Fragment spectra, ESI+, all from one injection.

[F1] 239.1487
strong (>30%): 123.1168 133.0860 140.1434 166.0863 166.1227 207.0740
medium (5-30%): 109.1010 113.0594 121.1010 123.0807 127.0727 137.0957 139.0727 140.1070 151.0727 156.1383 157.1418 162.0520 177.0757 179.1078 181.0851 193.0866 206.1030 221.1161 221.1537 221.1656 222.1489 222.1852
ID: By mass alone: 166.1227 C10H16NO+, 156.1383 C9H18NO+, 140.1434 C9H18N+, 140.1070 C8H14NO+, 133.0860 C6H13O3+. Possible markers: 133.0860 (polyethylene glycol unit). RT 4.5 min.

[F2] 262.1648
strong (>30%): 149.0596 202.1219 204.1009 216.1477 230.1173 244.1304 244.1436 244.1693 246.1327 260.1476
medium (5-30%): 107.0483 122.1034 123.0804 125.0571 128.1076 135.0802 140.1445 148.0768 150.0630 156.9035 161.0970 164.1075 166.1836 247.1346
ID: By mass alone: 128.1076 C7H14NO+. RT 5.0 min.

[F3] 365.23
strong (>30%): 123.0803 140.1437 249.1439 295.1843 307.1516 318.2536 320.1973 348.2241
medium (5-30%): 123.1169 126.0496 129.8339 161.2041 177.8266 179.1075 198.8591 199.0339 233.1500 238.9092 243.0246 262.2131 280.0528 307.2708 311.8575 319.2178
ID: By mass alone: 140.1437 C9H18N+, 123.1169 C9H15+, 123.0803 C8H11O+. RT 4.9 min.

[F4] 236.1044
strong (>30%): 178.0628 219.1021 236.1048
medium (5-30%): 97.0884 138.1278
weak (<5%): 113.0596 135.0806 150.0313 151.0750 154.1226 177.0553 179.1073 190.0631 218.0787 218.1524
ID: By mass alone: 138.1278 C9H16N+. RT 4.1 min.

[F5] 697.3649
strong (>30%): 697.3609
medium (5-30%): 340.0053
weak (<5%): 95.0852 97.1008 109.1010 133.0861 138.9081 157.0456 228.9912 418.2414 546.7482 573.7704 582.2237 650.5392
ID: By mass alone: 133.0861 C6H13O3+, 109.1010 C8H13+, 97.1008 C7H13+, 95.0852 C7H11+. Possible markers: 133.0861 (polyethylene glycol unit). RT 4.2 min.

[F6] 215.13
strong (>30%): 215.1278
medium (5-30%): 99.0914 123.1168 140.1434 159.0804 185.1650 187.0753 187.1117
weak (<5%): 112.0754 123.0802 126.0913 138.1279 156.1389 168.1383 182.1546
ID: By mass alone: 140.1434 C9H18N+, 138.1279 C9H16N+, 123.1168 C9H15+, 99.0914 C5H11N2+. RT 4.1 min.

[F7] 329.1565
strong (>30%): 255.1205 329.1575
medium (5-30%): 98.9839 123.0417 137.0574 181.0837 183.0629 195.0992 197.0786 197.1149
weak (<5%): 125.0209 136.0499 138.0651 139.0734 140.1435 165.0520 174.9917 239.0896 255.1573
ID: No confident match or formula. RT 4.8 min.

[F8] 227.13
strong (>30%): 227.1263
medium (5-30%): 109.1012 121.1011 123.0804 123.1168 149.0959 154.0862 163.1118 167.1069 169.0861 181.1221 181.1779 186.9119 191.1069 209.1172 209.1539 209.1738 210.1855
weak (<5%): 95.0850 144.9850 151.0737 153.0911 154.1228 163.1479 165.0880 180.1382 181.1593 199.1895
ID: By mass alone: 163.1479 C12H19+, 163.1118 C11H15O+, 123.1168 C9H15+, 121.1011 C9H13+, 109.1012 C8H13+, 95.0850 C7H11+. RT 4.1 min.

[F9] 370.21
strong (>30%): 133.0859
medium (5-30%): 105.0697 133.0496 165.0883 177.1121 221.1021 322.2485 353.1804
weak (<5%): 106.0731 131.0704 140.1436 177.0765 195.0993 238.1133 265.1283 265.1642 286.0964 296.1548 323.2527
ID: By mass alone: 133.0859 C6H13O3+, 105.0697 C8H9+. Possible markers: 133.0859 (polyethylene glycol unit). RT 4.9 min.

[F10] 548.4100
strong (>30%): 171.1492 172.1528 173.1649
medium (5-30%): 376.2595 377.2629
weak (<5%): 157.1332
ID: By mass alone: 173.1649 C9H21N2O+, 171.1492 C9H19N2O+. RT 4.0 min.

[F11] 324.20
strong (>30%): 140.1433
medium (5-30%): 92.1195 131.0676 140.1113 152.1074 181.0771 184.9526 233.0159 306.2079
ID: By mass alone: 152.1074 C9H14NO+, 140.1433 C9H18N+. RT 4.5 min.

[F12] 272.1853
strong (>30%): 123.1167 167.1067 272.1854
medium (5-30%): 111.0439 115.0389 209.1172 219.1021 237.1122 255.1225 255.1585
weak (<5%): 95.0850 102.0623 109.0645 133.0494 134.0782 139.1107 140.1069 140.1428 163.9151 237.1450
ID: By mass alone: 123.1167 C9H15+, 115.0389 C5H7O3+. RT 4.9 min.

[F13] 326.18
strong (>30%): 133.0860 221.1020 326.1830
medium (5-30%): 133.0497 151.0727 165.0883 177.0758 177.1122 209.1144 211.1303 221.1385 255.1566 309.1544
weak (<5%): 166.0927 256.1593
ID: By mass alone: 133.0860 C6H13O3+. Possible markers: 133.0860 (polyethylene glycol unit). RT 4.7 min.

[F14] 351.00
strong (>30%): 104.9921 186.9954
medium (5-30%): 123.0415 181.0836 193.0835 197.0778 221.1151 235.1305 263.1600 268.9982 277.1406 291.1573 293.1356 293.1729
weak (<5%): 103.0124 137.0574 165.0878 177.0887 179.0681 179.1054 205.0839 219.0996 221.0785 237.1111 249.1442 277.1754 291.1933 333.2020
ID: Likely salt cluster ion: C8H12O8Na5+. RT 3.9 min.

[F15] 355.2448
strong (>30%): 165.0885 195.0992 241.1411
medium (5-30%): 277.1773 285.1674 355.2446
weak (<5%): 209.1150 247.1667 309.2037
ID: Unknown. RT 4.8 min.

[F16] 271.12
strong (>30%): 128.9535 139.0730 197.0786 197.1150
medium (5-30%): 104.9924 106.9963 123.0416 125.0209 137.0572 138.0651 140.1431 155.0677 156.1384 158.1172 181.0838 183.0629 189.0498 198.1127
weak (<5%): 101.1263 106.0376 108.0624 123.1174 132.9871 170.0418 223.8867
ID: By mass alone: 156.1384 C9H18NO+, 140.1431 C9H18N+. RT 3.9 min.

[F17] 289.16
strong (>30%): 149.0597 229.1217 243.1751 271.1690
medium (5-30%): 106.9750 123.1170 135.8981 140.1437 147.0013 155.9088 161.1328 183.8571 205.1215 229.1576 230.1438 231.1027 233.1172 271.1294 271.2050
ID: By mass alone: 140.1437 C9H18N+, 123.1170 C9H15+. RT 4.8 min.

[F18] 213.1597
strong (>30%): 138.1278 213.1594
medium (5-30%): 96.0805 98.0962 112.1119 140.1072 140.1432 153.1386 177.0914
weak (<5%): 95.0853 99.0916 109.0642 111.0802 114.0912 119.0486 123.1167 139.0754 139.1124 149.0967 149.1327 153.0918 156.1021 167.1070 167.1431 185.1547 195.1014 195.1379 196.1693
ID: By mass alone: 167.1431 C11H19O+, 153.1386 C9H17N2+, 140.1432 C9H18N+, 140.1072 C8H14NO+, 138.1278 C9H16N+, 123.1167 C9H15+, 112.1119 C7H14N+, 99.0916 C5H11N2+, 98.0962 C6H12N+, 96.0805 C6H10N+. RT 4.5 min.

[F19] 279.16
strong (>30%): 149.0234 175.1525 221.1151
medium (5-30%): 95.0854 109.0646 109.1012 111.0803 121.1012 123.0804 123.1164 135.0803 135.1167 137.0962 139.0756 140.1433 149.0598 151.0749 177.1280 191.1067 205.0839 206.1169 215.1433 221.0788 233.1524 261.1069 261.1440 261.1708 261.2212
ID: By mass alone: 140.1433 C9H18N+, 137.0962 C9H13O+, 135.1167 C10H15+, 135.0803 C9H11O+, 123.1164 C9H15+, 123.0804 C8H11O+, 121.1012 C9H13+, 111.0803 C7H11O+, 109.1012 C8H13+, 95.0854 C7H11+. RT 4.4 min.

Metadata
Organism or sample type: Homo sapiens
Instrument: LTQ Orbitrap Velos
Time: 48 h
Treatment: icMERS-CoV infection
Material: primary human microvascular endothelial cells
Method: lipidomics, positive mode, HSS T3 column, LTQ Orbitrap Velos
Extract: MPLEx chloroform phase (lipids)
Data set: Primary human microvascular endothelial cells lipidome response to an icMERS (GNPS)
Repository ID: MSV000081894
